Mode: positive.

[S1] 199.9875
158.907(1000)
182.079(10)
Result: Likely inorganic or metal-containing ion. A better scan would help confirm this. Confidence 0.78. The spectrum may be mixed. RT 475 s. CE 35.

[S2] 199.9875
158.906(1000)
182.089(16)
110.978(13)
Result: Likely inorganic or metal-containing ion. A better scan would help confirm this. Confidence 0.78. The spectrum may be mixed. RT 482 s. CE 35.

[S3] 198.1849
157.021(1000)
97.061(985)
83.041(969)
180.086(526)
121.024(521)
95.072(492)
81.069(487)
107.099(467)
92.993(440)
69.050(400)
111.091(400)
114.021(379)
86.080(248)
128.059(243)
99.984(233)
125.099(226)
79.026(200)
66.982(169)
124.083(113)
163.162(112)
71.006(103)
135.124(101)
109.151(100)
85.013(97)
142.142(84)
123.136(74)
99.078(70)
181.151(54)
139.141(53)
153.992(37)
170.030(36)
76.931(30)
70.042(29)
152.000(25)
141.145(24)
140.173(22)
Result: Ion formula probably C12H24NO+. Much of the strong signal is not assigned to this ion. The spectrum may be mixed. RT 482 s. CE 35.

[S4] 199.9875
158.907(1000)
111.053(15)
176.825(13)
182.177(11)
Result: Likely inorganic or metal-containing ion. Confidence 0.65. RT 477 s. CE 35.

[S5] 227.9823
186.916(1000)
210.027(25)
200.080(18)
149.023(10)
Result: Likely inorganic or metal-containing ion. Confidence 0.65. RT 484 s. CE 35.

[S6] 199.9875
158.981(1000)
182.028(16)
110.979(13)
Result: Likely inorganic or metal-containing ion. A better scan would help confirm this. Confidence 0.78. RT 484 s. CE 35.

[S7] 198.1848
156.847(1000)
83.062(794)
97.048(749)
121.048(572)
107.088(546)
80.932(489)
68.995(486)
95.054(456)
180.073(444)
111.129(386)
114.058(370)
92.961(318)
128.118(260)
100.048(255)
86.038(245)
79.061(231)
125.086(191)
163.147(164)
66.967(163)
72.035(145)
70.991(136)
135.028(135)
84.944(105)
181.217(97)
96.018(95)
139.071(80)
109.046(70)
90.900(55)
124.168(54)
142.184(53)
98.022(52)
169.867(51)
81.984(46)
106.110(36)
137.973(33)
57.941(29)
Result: Ion formula probably C12H24NO+. Much of the strong signal is not assigned to this ion. The spectrum may be mixed. RT 478 s. CE 35.

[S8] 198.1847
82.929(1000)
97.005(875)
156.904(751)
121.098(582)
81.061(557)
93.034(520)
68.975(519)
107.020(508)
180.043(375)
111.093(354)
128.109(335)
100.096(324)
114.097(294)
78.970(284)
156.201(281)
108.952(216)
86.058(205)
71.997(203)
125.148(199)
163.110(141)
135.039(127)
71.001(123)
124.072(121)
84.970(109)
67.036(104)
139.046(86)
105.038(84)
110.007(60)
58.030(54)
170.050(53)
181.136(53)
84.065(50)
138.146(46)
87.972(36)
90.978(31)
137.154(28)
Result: Ion formula probably C12H24NO+. A better scan would help confirm this. Much of the strong signal is not assigned to this ion. The spectrum may be mixed. RT 480 s. CE 35.

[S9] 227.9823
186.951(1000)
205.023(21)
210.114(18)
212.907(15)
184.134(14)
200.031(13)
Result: Likely inorganic or metal-containing ion. Confidence 0.65. RT 480 s. CE 35.

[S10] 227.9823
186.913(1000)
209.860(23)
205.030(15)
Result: Likely inorganic or metal-containing ion. A better scan would help confirm this. Confidence 0.78. The spectrum may be mixed. RT 477 s. CE 35.

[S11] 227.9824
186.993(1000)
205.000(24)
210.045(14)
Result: Likely inorganic or metal-containing ion. A better scan would help confirm this. Confidence 0.78. RT 473 s. CE 35.

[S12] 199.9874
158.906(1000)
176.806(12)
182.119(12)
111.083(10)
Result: Likely inorganic or metal-containing ion. Confidence 0.65. RT 479 s. CE 35.

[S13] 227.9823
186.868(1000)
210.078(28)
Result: Likely inorganic or metal-containing ion. A better scan would help confirm this. Confidence 0.78. RT 475 s. CE 35.

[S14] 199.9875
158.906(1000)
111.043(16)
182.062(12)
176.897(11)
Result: Likely inorganic or metal-containing ion. Confidence 0.65. RT 472 s. CE 35.

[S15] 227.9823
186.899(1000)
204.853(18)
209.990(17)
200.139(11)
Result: Likely inorganic or metal-containing ion. Confidence 0.65. The spectrum may be mixed. RT 481 s. CE 35.

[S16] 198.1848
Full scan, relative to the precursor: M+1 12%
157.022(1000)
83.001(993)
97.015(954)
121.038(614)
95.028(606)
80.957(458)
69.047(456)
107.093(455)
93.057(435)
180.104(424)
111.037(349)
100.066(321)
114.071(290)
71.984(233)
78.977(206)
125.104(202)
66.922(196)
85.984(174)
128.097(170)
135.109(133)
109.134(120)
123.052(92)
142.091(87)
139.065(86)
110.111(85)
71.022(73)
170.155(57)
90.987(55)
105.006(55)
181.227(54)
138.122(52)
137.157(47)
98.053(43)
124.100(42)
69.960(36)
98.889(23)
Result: Ion formula probably C12H24NO+. A better scan would help confirm this. Much of the strong signal is not assigned to this ion. RT 473 s. CE 35.

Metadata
Listed for the study as a whole: Petroselinum crispum, blank sample
Instrument: LTQ-FT (Thermo Fisher Scientific)
Sample metadata: treatment: cultivation shelf grown, 15N labeled; cultivar: Paramount; tissue: root; organism: Petroselinum crispum
Study: LC-MS analysis of parsley
Accession: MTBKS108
